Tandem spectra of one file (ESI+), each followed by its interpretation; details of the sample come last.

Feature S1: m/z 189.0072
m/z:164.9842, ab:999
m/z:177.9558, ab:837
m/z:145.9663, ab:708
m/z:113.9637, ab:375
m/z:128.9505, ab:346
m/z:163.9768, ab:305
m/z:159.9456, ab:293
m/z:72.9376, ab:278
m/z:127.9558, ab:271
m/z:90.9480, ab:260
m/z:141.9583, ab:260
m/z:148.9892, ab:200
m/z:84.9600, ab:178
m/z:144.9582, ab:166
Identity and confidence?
Likely inorganic or metal-containing ion. Elutes at 475 s.

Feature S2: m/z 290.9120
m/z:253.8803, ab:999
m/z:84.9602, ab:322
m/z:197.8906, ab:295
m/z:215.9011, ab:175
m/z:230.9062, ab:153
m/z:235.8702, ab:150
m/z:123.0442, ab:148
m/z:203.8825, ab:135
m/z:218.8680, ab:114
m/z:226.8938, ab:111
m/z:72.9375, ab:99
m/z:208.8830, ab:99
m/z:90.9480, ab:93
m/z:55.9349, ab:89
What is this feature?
Likely inorganic or metal-containing ion. Elutes at 475 s.

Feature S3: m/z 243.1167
m/z:243.1165, ab:999, ion:C19H15+ (precursor)
m/z:165.0696, ab:631, ion:C13H9+ (C6H6 lost)
m/z:102.0916, ab:290
m/z:84.9601, ab:134
m/z:228.0930, ab:111, ion:C18H12+•
m/z:166.0728, ab:99
m/z:123.1167, ab:88
m/z:229.9280, ab:63
m/z:200.9179, ab:55
m/z:57.0706, ab:53
m/z:81.0704, ab:48
m/z:216.8903, ab:47
m/z:62.0608, ab:45
m/z:183.9115, ab:44
Identity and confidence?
[M+H-H2O]+ of C19H16O; best candidate, uncertain: Triphenylmethanol, OC(c1ccccc1)(c1ccccc1)c1ccccc1. Elutes at 476 s.
Possible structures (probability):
Triphenylmethanol, OC(c1ccccc1)(c1ccccc1)c1ccccc1 as [M+H-H2O]+ 56%
9-phenyl-9H-fluorene, c1ccc(C2c3ccccc3-c3ccccc32)cc1 as [M+H]+ 3%
none of these 41%

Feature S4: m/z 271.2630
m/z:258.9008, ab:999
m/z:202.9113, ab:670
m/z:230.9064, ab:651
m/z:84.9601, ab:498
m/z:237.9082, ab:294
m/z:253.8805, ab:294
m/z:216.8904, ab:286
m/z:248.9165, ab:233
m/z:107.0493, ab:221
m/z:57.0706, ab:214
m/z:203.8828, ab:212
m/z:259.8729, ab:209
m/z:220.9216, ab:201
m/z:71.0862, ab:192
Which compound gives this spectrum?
Ion C17H35O2+, likely [M+H]+ of C17H34O2; structure open. Much of the strong signal is not assigned to this ion. Elutes at 477 s.

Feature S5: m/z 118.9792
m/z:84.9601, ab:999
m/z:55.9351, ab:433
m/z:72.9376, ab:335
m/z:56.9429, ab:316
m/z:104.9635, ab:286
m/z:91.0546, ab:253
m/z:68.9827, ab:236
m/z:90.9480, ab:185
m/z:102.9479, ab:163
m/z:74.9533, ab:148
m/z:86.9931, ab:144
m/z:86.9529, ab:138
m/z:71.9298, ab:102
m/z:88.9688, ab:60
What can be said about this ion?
Likely inorganic or metal-containing ion. Elutes at 478 s.

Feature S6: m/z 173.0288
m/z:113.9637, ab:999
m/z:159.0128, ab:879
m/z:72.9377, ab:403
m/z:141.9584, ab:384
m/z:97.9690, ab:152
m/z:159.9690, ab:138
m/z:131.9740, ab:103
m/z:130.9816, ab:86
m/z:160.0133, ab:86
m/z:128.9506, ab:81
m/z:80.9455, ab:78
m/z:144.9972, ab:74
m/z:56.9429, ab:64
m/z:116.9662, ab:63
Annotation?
Likely inorganic or metal-containing ion. Elutes at 479 s.

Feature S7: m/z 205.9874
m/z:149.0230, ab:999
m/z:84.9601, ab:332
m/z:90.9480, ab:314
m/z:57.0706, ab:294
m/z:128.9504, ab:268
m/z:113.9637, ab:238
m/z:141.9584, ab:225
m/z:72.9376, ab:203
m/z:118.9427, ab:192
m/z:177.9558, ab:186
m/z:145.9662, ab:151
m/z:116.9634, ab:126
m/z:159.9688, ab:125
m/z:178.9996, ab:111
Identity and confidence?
Losses from the precursor: C2H4 to 177.9558, C2H4O2 to 145.9662. Elutes at 479 s.

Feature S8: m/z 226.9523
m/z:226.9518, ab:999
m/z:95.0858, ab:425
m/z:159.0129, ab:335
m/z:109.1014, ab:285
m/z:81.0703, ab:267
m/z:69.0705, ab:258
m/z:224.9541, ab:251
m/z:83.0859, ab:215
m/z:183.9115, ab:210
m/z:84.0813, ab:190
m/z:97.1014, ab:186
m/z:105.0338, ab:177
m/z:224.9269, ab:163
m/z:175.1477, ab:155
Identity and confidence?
No confident match or formula. Elutes at 480 s.

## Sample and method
Organism or sample type: Nelumbo nucifera
MS platform: Q Exactive
Study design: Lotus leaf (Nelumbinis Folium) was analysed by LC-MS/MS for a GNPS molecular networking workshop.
Method: Q Exactive
Material: leaf
Title: Workshop molecular network
Tags: Lotus leaf (Nelumbinis Folium), GNPS
Repository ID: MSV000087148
